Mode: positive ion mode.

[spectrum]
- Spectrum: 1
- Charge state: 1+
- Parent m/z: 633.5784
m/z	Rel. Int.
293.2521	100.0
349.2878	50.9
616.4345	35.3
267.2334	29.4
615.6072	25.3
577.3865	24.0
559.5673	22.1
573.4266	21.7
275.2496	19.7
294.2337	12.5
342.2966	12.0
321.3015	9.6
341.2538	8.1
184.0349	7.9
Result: Best ion formula, uncertain: C41H77O4+. A better scan would help confirm this. RT = 1900 s

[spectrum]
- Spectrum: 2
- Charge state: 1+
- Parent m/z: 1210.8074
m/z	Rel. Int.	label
691.3417	100.0
221.1159	91.2	C13H17O3+
747.4067	80.3	C32H56N10NaO9+
803.4695	72.9	C36H64N10NaO9+
219.1726	47.8	C15H23O+
259.1680	32.8	C17H23O2+
563.2222	30.1
543.2909	28.9
264.2661	28.7
619.2850	28.2
675.3510	25.5
859.5279	22.2
731.4146	20.8
915.5834	18.5
Result: Best ion formula, uncertain: C61H109N11NaO12+. A better scan would help confirm this. (p = 0.73). RT = 2070 s.
Ranked candidates for C61H109N11O12 [M+Na]+: 0.09 Cyclosporin B, CC=CCC(C)C(O)C1C(=O)NC(C)C(=O)N(C)CC(=O)N(C)C(CC(C)C)C(=O)NC(C(C)C)C(=O)N(C)C(CC(C)C)C(=O)NC(C)C(=O)NC(C)C(=O)N(C)C(CC(C)C)C(=O)N(C)C(CC(C)C)C(=O)N(C)C(C(C)C)C(=O)N1C; 0.06 Cyclosporin E, CC=CCC(C)C(O)C1C(=O)NC(CC)C(=O)N(C)CC(=O)N(C)C(CC(C)C)C(=O)NC(C(C)C)C(=O)N(C)C(CC(C)C)C(=O)NC(C)C(=O)NC(C)C(=O)N(C)C(CC(C)C)C(=O)N(C)C(CC(C)C)C(=O)NC(C(C)C)C(=O)N1C; 0.04 cyclosporin A metabolite M21, CC=CCC(C)C(O)C1C(=O)NC(CC)C(=O)N(C)CC(=O)NC(CC(C)C)C(=O)NC(C(C)C)C(=O)N(C)C(CC(C)C)C(=O)NC(C)C(=O)NC(C)C(=O)N(C)C(CC(C)C)C(=O)N(C)C(CC(C)C)C(=O)N(C)C(C(C)C)C(=O)N1C; 0.81 something else

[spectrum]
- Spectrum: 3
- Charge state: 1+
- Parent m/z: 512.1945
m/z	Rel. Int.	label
204.0856	100.0	C8H14NO5+
138.0542	56.4	C7H8NO2+
186.0751	38.8	C8H12NO4+
168.0647	35.2	C8H10NO3+
126.0543	11.0	C6H8NO2+
366.1375	7.8	C14H24NO10+
144.0648	6.3	C6H10NO3+
455.1956	1.2
Result: Tentatively globo-H, CC(=O)NC1C(O)OC(CO)C(O)C1OC1OC(CO)C(O)C(O)C1OC1OC(C)C(O)C(O)C1O or a related isomer (C20H35NO15, [M+H-H2O]+). Likely class: Organooxygen compounds. (p = 0.52). RT = 2015 s.
Ranked candidates for C20H35NO15 [M+H-H2O]+: 0.27 globo-H, CC(=O)NC1C(O)OC(CO)C(O)C1OC1OC(CO)C(O)C(O)C1OC1OC(C)C(O)C(O)C1O; 0.08 Glycan Le-X Trisaccharide, CC(=O)NC1C(O)OC(CO)C(OC2OC(CO)C(O)C(O)C2O)C1OC1OC(C)C(O)C(O)C1O; 0.06 Glycan Le-A Trisaccharide, CC(=O)NC1C(O)OC(CO)C(OC2OC(C)C(O)C(O)C2O)C1OC1OC(CO)C(O)C(O)C1O; 0.59 something else

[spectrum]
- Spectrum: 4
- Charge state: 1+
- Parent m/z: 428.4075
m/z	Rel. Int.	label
428.4070	100.0	C26H54NO3+ (precursor)
185.1526	52.5	C11H21O2+
270.2777	50.6	C17H36NO+
136.0871	6.2	C9H12O+•
234.7923	6.2
406.4152	5.5
117.0646	5.3
106.9828	5.2
287.9677	5.0
Result: Best ion formula, uncertain: C26H54NO3+. (p = 0.78). RT = 2029 s

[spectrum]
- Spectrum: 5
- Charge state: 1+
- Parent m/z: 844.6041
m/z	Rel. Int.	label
264.2672	100.0	C18H34N+
659.5937	11.7	C43H79O4+
252.2672	11.7	C17H34N+
282.2778	11.6	C18H36NO+
184.0724	9.5	C5H15NO4P+
520.5059	6.3	C34H66NO2+
504.5111	5.6	C34H66NO+
502.4958	3.5
256.2619	3.0
490.4955	2.0
95.0851	1.8
236.0278	1.6
109.1007	1.6
321.3126	1.5
Result: A weak lead: PS 40:2, C46H86NO10P, [M+H]+. A better scan would help confirm this. (p = 0.56). RT = 2006 s

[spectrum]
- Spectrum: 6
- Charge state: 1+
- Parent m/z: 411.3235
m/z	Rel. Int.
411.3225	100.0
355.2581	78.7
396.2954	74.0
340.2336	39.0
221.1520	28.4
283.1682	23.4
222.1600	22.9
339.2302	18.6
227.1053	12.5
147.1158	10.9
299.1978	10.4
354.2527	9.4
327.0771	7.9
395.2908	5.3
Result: Best ion formula, uncertain: C28H43O2+. RT = 1907 s

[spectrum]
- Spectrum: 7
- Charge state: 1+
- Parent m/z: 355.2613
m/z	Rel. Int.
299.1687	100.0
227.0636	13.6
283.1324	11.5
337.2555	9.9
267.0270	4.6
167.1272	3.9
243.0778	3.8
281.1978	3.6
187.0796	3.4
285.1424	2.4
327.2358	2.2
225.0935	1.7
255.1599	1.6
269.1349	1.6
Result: Best ion formula, uncertain: C24H35O2+. A better scan would help confirm this. Much of the strong signal is not assigned to this ion. RT = 1901 s

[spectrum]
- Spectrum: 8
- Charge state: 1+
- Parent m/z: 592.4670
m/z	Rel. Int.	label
104.1066	100.0	C5H14NO+
592.4673	26.0	C32H67NO6P+ (precursor)
184.0725	16.3	C5H15NO4P+
124.9993	3.2
298.3092	1.8
Result: Ion C32H67NO6P+, likely [M+H]+ of C32H66NO6P; structure open. Likely class: Glycerophospholipids. (p = 0.98). RT = 1896 s

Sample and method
Organism: Homo sapiens
Mass spectrometer: LTQ Orbitrap Velos
Preparation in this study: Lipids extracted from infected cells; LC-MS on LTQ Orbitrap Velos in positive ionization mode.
Sample: strain: 2B4; dose: MOI 5; method: lipidomics, positive ionization, LTQ Orbitrap Velos; treatment: icSARS-CoV infection; time: 48 h post-infection; material: cells
Project: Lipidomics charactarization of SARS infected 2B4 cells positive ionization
Tags: proteomics
